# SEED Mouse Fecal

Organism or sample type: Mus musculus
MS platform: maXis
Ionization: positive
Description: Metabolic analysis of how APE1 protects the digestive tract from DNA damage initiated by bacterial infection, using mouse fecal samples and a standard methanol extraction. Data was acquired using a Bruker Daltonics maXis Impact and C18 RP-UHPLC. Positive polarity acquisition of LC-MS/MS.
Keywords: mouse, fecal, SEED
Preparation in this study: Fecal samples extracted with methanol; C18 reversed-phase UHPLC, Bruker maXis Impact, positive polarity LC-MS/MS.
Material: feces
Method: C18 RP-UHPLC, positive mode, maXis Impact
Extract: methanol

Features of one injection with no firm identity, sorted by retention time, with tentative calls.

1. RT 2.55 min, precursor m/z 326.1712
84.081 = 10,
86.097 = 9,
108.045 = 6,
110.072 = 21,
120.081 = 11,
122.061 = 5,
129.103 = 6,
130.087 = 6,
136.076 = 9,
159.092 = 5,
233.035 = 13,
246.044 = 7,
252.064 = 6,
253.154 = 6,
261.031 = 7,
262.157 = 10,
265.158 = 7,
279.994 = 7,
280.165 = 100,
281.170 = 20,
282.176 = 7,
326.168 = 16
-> C15H24N3O5+; most likely C15H23N3O5 as [M+H]+. No structure assigned. This scan alone may not settle the call.
Fragment ions: 326.168 = C15H24N3O5+ (precursor); 280.165 = C14H22N3O3+ (CH2O2 lost); 265.158 = C14H21N2O3+ (CH3NO2 lost); 262.157 = C14H20N3O2+ (CH2O2 + H2O lost); 253.154 = C13H21N2O3+ (C2H3NO2 lost); 159.092 = C10H11N2+; 136.076 = C8H10NO+; 130.087 = C6H12NO2+; 129.103 = C6H13N2O+; 122.061 = C7H8NO+; 120.081 = C8H10N+; 110.072 = C5H8N3+; 108.045 = C6H6NO+; 86.097 = C5H12N+; 84.081 = C5H10N+
Possible structures for C15H23N3O5 [M+H]+ (probability): O=C(O)CCCCCCCC(=O)NC(Cc1cnc[nH]1)C(=O)O (in silico): 14%; none of these: 86%

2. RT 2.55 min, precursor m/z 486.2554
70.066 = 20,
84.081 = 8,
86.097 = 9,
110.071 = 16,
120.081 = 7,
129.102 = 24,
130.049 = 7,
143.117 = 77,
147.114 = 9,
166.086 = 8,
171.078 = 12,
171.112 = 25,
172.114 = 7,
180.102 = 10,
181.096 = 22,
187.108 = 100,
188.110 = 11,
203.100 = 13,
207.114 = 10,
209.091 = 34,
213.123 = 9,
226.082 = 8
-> C21H36N5O8+; most likely C21H35N5O8 as [M+H]+. No structure assigned. This scan alone may not settle the call.
Fragment ions: 226.082 = C9H12N3O4+; 207.114 = C11H15N2O2+; 187.108 = C8H15N2O3+; 180.102 = C10H14NO2+; 171.078 = C7H11N2O3+; 166.086 = C9H12NO2+; 147.114 = C6H15N2O2+; 143.117 = C7H15N2O+; 130.049 = C5H8NO3+; 129.102 = C6H13N2O+; 120.081 = C8H10N+; 110.071 = C5H8N3+; 86.097 = C5H12N+; 84.081 = C5H10N+; 70.066 = C4H8N+

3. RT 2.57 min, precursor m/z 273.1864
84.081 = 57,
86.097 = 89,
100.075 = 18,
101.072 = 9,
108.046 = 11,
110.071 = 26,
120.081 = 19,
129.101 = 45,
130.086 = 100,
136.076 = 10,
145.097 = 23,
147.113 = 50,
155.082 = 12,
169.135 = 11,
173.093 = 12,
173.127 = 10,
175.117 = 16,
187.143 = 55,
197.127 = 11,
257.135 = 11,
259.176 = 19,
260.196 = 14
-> Low-mass fragments fit 86.097 C5H12N+, 84.081 C5H10N+. Often a marker: 86.097 (leucine or isoleucine immonium), 84.081 (lysine or pipecolate immonium); isomers are possible. Formula: undetermined. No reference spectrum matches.

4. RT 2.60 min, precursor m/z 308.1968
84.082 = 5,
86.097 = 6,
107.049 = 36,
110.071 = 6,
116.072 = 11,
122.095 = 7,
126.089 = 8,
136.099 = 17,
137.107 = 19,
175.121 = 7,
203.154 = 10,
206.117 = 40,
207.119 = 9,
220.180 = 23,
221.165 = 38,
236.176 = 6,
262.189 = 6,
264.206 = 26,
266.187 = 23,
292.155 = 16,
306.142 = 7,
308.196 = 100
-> Best ion formula, uncertain: C16H26N3O3+. This scan alone may not settle the call.
Fragment ions: 308.196 = C16H26N3O3+ (precursor); 266.187 = C14H24N3O2+ (C2H2O lost); 264.206 = C15H26N3O+ (CO2 lost); 236.176 = C13H22N3O+ (C3H4O2 lost); 221.165 = C13H21N2O+ (C3H5NO2 lost); 220.180 = C13H22N3+ (C3H4O3 lost); 206.117 = C12H16NO2+; 203.154 = C13H19N2+; 137.107 = C8H13N2+; 122.095 = C8H12N+; 116.072 = C5H10NO2+; 110.071 = C5H8N3+; 107.049 = C7H7O+; 86.097 = C5H12N+; 84.082 = C5H10N+

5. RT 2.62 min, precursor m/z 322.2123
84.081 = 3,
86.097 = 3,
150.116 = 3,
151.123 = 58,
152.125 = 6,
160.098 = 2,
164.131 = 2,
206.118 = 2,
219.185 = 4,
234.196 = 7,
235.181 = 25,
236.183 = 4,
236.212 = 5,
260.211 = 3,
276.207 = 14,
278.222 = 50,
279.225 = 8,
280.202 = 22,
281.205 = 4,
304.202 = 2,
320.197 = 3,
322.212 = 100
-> Best ion formula, uncertain: C17H28N3O3+. This scan alone may not settle the call.
Fragment ions: 322.212 = C17H28N3O3+ (precursor); 280.202 = C15H26N3O2+ (C2H2O lost); 278.222 = C16H28N3O+ (CO2 lost); 276.207 = C16H26N3O+ (CH2O2 lost); 236.212 = C14H26N3+ (C3H2O3 lost); 235.181 = C14H23N2O+ (C3H5NO2 lost); 234.196 = C14H24N3+ (C3H4O3 lost); 219.185 = C14H23N2+; 206.118 = C12H16NO2+; 151.123 = C9H15N2+; 86.097 = C5H12N+; 84.081 = C5H10N+

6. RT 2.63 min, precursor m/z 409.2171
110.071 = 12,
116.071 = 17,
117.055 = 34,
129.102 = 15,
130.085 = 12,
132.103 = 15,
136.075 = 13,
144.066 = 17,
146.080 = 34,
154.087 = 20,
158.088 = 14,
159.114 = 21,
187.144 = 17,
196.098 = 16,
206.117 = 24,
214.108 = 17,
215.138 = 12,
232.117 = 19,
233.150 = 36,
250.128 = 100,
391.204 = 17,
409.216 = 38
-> C17H33N2O9+; most likely C17H32N2O9 as [M+H]+. No structure assigned.
Fragment ions: 409.216 = C17H33N2O9+ (precursor); 250.128 = C10H20NO6+; 233.150 = C10H21N2O4+; 232.117 = C10H18NO5+; 215.138 = C10H19N2O3+; 214.108 = C10H16NO4+; 206.117 = C12H16NO2+; 196.098 = C10H14NO3+; 187.144 = C9H19N2O2+; 159.114 = C7H15N2O2+; 154.087 = C8H12NO2+; 146.080 = C6H12NO3+; 144.066 = C6H10NO3+; 136.075 = C8H10NO+; 132.103 = C6H14NO2+; 130.085 = C6H12NO2+; 129.102 = C6H13N2O+; 117.055 = C5H9O3+; 116.071 = C5H10NO2+

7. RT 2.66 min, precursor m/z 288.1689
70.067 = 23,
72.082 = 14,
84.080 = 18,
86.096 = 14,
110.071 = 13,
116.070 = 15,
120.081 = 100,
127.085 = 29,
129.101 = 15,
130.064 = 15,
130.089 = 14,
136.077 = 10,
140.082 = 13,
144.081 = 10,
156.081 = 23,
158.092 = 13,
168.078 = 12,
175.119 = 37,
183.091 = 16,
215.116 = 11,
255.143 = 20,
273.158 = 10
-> Low-mass fragments fit 116.070 C5H10NO2+, 86.096 C5H12N+, 84.080 C5H10N+, 72.082 C4H10N+, 70.067 C4H8N+. Often a marker: 84.080 (lysine or pipecolate immonium), 70.067 (proline immonium); isomers are possible. Formula: undetermined. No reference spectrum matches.

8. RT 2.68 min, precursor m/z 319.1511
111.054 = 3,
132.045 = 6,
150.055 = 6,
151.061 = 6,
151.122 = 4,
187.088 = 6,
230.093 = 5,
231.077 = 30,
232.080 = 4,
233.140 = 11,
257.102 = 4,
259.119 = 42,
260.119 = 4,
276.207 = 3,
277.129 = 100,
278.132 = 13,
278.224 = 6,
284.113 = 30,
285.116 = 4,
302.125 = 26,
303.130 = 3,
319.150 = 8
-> Best ion formula, uncertain: C14H19N6O3+. This scan alone may not settle the call.
Fragment ions: 319.150 = C14H19N6O3+ (precursor); 302.125 = C14H16N5O3+ (NH3 lost); 284.113 = C14H14N5O2+ (H2O + NH3 lost); 277.129 = C13H17N4O3+ (CH2N2 lost); 259.119 = C13H15N4O2+ (CH4N2O lost); 233.140 = C12H17N4O+ (C2H2N2O2 lost); 231.077 = C12H11N2O3+ (C2H8N4 lost); 230.093 = C12H12N3O2+ (C2H7N3O lost); 187.088 = C11H11N2O+; 151.122 = C9H15N2+; 151.061 = C6H7N4O+; 150.055 = C8H8NO2+; 132.045 = C8H6NO+

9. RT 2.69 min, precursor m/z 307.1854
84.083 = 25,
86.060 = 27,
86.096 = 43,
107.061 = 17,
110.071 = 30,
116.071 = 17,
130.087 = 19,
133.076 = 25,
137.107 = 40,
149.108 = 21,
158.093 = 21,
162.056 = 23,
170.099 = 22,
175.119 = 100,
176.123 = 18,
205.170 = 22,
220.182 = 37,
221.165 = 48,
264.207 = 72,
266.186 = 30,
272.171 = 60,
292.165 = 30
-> Low-mass fragments fit 116.071 C5H10NO2+, 86.096 C5H12N+, 86.060 C4H8NO+. Often a marker: 86.096 (leucine or isoleucine immonium); isomers are possible. Formula: undetermined. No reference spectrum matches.

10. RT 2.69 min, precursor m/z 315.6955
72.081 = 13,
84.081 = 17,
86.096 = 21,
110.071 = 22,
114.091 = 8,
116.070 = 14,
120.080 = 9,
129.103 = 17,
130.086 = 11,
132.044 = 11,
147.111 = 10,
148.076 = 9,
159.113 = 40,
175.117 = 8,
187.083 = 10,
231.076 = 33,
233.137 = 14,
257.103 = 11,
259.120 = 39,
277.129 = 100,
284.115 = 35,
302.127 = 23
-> Low-mass fragments fit 86.096 C5H12N+, 84.081 C5H10N+, 72.081 C4H10N+. Often a marker: 86.096 (leucine or isoleucine immonium), 84.081 (lysine or pipecolate immonium); isomers are possible. Formula: undetermined. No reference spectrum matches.

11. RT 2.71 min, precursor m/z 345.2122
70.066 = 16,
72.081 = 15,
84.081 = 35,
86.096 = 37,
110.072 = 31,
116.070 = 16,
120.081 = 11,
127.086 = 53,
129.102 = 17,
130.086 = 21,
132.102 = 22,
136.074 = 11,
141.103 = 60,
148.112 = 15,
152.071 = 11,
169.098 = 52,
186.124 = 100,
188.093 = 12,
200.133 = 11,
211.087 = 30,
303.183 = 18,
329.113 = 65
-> C15H29N4O5+; most likely C15H28N4O5 as [M+H]+. No structure assigned. This scan alone may not settle the call.
Fragment ions: 188.093 = C8H14NO4+; 186.124 = C8H16N3O2+; 169.098 = C8H13N2O2+; 152.071 = C8H10NO2+; 148.112 = C10H14N+; 141.103 = C7H13N2O+; 132.102 = C6H14NO2+; 130.086 = C6H12NO2+; 129.102 = C6H13N2O+; 127.086 = C6H11N2O+; 120.081 = C8H10N+; 116.070 = C5H10NO2+; 110.072 = C5H8N3+; 86.096 = C5H12N+; 84.081 = C5H10N+; 72.081 = C4H10N+; 70.066 = C4H8N+
Possible structures for C15H28N4O5 [M+H]+ (probability): Asn-Val-Leu, CC(C)CC(NC(=O)C(NC(=O)C(N)CC(N)=O)C(C)C)C(=O)O: 15%; Asn-Val-Ile, CCC(C)C(NC(=O)C(NC(=O)C(N)CC(N)=O)C(C)C)C(=O)O: 4%; none of these: 81%

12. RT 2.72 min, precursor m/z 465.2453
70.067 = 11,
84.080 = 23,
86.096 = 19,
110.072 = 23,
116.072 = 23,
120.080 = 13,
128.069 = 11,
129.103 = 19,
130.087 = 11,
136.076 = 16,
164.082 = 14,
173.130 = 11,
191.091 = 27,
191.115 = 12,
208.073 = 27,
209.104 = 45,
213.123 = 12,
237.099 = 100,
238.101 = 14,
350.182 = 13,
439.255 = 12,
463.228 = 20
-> Low-mass fragments fit 116.072 C5H10NO2+, 86.096 C5H12N+, 84.080 C5H10N+, 70.067 C4H8N+. Often a marker: 86.096 (leucine or isoleucine immonium), 84.080 (lysine or pipecolate immonium); isomers are possible. Candidate ion formulas, none certain: C20H37N2O10+, score 0.10. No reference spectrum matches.

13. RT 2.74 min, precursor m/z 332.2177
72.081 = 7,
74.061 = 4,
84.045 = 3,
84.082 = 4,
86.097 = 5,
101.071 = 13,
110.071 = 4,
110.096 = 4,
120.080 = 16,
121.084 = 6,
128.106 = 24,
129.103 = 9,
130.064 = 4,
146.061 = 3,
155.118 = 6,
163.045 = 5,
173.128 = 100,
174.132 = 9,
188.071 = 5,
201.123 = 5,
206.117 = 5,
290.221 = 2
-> C15H30N3O5+; most likely C15H29N3O5 as [M+H]+. No structure assigned.
Fragment ions: 206.117 = C12H16NO2+; 201.123 = C9H17N2O3+; 173.128 = C8H17N2O2+; 155.118 = C8H15N2O+; 129.103 = C6H13N2O+; 128.106 = C7H14NO+; 120.080 = C8H10N+; 101.071 = C4H9N2O+; 86.097 = C5H12N+; 72.081 = C4H10N+
Possible structures for C15H29N3O5 [M+H]+ (probability): Thr-Val-Ile, CCC(C)C(NC(=O)C(NC(=O)C(N)C(C)O)C(C)C)C(=O)O: 19%; Thr-Val-Leu, CC(C)CC(NC(=O)C(NC(=O)C(N)C(C)O)C(C)C)C(=O)O: 17%; none of these: 64%

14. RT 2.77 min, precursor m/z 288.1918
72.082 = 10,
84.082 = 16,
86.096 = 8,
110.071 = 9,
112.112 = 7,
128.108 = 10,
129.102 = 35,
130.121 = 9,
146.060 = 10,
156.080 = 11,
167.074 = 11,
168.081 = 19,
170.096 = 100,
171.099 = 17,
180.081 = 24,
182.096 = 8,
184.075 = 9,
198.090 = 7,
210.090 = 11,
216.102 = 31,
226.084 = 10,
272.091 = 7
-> C13H26N3O4+; most likely C13H25N3O4 as [M+H]+. No structure assigned.
Fragment ions: 170.096 = C12H12N+; 156.080 = C11H10N+; 146.060 = C9H8NO+; 130.121 = C7H16NO+; 129.102 = C6H13N2O+; 128.108 = C7H14NO+; 112.112 = C7H14N+; 110.071 = C5H8N3+; 86.096 = C5H12N+; 84.082 = C5H10N+; 72.082 = C4H10N+

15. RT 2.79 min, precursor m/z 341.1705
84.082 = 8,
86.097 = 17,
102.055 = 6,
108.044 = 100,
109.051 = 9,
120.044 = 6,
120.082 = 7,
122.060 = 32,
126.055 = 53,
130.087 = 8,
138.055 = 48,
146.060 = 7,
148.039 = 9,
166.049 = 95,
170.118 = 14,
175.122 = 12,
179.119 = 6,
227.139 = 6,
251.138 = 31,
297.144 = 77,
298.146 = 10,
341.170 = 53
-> Best ion formula, uncertain: C16H25N2O6+. May be an in-source fragment.
Fragment ions: 341.170 = C16H25N2O6+ (precursor); 297.144 = C14H21N2O5+ (C2H4O lost); 251.138 = C13H19N2O3+ (C3H6O3 lost); 227.139 = C11H19N2O3+; 179.119 = C10H15N2O+; 175.122 = C11H15N2+; 170.118 = C9H16NO2+; 166.049 = C8H8NO3+; 148.039 = C8H6NO2+; 146.060 = C9H8NO+; 138.055 = C7H8NO2+; 130.087 = C6H12NO2+; 126.055 = C6H8NO2+; 122.060 = C7H8NO+; 120.082 = C8H10N+; 120.044 = C7H6NO+; 109.051 = C3H9O4+; 108.044 = C6H6NO+; 102.055 = C4H8NO2+; 86.097 = C5H12N+; 84.082 = C5H10N+

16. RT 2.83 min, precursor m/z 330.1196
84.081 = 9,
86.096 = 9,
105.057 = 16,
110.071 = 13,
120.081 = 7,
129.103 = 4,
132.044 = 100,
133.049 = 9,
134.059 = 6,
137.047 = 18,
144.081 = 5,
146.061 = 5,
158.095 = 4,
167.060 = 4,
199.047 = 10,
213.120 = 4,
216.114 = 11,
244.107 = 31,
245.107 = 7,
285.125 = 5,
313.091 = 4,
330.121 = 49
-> C15H16N5O4+; most likely C15H15N5O4 as [M+H]+. No structure assigned. This scan alone may not settle the call.
Fragment ions: 330.121 = C15H16N5O4+ (precursor); 313.091 = C15H13N4O4+ (NH3 lost); 245.107 = C12H13N4O2+ (C3H3NO2 lost); 216.114 = C12H14N3O+; 199.047 = C6H7N4O4+; 167.060 = C11H7N2+; 146.061 = C9H8NO+; 144.081 = C10H10N+; 137.047 = C5H5N4O+; 134.059 = C8H8NO+; 132.044 = C8H6NO+; 120.081 = C8H10N+; 110.071 = C5H8N3+; 84.081 = C5H10N+

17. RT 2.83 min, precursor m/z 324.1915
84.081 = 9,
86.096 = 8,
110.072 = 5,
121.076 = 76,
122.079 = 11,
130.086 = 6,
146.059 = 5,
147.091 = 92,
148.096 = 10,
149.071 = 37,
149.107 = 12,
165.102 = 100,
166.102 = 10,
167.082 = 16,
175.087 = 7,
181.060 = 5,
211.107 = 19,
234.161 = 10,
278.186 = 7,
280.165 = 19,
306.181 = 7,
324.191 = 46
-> C16H26N3O4+; most likely C16H25N3O4 as [M+H]+. No structure assigned. Class: Carboxylic acids and derivatives.
Fragment ions: 324.191 = C16H26N3O4+ (precursor); 306.181 = C16H24N3O3+ (H2O lost); 280.165 = C14H22N3O3+ (C2H4O lost); 278.186 = C15H24N3O2+ (CH2O2 lost); 234.161 = C13H20N3O+ (C3H6O3 lost); 211.107 = C10H15N2O3+; 181.060 = C8H9N2O3+; 175.087 = C10H11N2O+; 167.082 = C8H11N2O2+; 165.102 = C9H13N2O+; 149.107 = C9H13N2+; 149.071 = C8H9N2O+; 147.091 = C9H11N2+; 146.059 = C9H8NO+; 130.086 = C6H12NO2+; 121.076 = C7H9N2+; 110.072 = C5H8N3+; 86.096 = C5H12N+; 84.081 = C5H10N+

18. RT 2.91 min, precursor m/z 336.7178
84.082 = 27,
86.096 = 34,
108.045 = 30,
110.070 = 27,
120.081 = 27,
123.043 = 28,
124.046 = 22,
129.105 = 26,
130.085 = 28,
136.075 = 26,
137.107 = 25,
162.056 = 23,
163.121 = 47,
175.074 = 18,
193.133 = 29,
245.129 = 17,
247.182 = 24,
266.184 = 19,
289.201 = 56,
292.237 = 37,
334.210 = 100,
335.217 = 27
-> Low-mass fragments fit 86.096 C5H12N+, 84.082 C5H10N+. Often a marker: 86.096 (leucine or isoleucine immonium), 84.082 (lysine or pipecolate immonium); isomers are possible. Formula: undetermined. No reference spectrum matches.

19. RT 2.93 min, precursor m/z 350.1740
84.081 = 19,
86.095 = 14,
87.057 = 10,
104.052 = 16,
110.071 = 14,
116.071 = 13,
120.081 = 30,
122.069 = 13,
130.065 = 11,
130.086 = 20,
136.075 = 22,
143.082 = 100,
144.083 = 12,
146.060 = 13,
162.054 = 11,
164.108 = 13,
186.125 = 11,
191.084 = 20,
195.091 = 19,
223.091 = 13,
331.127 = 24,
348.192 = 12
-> Best ion formula, uncertain: C14H28N3O5S+. This scan alone may not settle the call.
Fragment ions: 223.091 = C11H15N2OS+; 186.125 = C8H16N3O2+; 164.108 = C10H14NO+; 146.060 = C9H8NO+; 143.082 = C6H11N2O2+; 136.075 = C8H10NO+; 130.086 = C6H12NO2+; 130.065 = C9H8N+; 120.081 = C8H10N+; 116.071 = C5H10NO2+; 110.071 = C5H8N3+; 104.052 = C4H10NS+; 87.057 = C3H7N2O+; 86.095 = C5H12N+; 84.081 = C5H10N+
Possible structures for C14H27N3O5S [M+H]+ (probability): Ser-Leu-Met, CSCCC(NC(=O)C(CC(C)C)NC(=O)C(N)CO)C(=O)O: 6%; Leu-Ser-Met, CSCCC(NC(=O)C(CO)NC(=O)C(N)CC(C)C)C(=O)O: 3%; Ser-Ile-Met, CCC(C)C(NC(=O)C(N)CO)C(=O)NC(CCSC)C(=O)O: 3%; Ile-Ser-Met, CCC(C)C(N)C(=O)NC(CO)C(=O)NC(CCSC)C(=O)O: 3%; none of these: 85%

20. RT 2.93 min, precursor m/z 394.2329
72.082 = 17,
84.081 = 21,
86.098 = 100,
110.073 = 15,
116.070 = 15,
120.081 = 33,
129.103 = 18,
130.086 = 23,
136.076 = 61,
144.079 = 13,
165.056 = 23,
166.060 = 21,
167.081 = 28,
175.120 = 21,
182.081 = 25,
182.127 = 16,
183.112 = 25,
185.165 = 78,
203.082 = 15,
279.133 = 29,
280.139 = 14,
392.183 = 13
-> C20H32N3O5+; most likely C20H31N3O5 as [M+H]+. No structure assigned. This scan alone may not settle the call.
Fragment ions: 279.133 = C14H19N2O4+; 203.082 = C11H11N2O2+; 185.165 = C10H21N2O+; 183.112 = C9H15N2O2+; 182.081 = C9H12NO3+; 167.081 = C8H11N2O2+; 166.060 = C7H8N3O2+; 165.056 = C9H9O3+; 136.076 = C8H10NO+; 130.086 = C6H12NO2+; 129.103 = C6H13N2O+; 120.081 = C8H10N+; 116.070 = C5H10NO2+; 86.098 = C5H12N+; 84.081 = C5H10N+; 72.082 = C4H10N+

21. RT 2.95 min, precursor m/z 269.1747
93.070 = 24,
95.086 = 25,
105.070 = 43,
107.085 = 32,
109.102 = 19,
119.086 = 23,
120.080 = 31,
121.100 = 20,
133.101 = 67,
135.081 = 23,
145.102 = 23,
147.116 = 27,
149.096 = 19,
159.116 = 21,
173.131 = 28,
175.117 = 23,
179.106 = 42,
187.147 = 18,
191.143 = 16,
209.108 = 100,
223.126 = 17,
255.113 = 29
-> Formula: undetermined. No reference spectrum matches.

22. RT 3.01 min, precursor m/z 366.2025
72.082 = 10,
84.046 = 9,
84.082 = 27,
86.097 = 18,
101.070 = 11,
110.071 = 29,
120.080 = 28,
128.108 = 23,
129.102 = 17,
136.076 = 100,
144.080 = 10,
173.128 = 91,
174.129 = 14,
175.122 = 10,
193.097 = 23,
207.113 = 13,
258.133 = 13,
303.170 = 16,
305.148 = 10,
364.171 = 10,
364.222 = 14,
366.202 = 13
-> C18H28N3O5+; most likely C18H27N3O5 as [M+H]+. No structure assigned.
Fragment ions: 366.202 = C18H28N3O5+ (precursor); 305.148 = C16H21N2O4+ (C2H7NO lost); 303.170 = C17H23N2O3+ (CH5NO2 lost); 258.133 = C12H20NO5+; 207.113 = C11H15N2O2+; 193.097 = C10H13N2O2+; 175.122 = C11H15N2+; 173.128 = C8H17N2O2+; 144.080 = C10H10N+; 136.076 = C8H10NO+; 129.102 = C6H13N2O+; 128.108 = C7H14NO+; 120.080 = C8H10N+; 110.071 = C5H8N3+; 101.070 = C4H9N2O+; 86.097 = C5H12N+; 84.082 = C5H10N+; 84.046 = C4H6NO+; 72.082 = C4H10N+
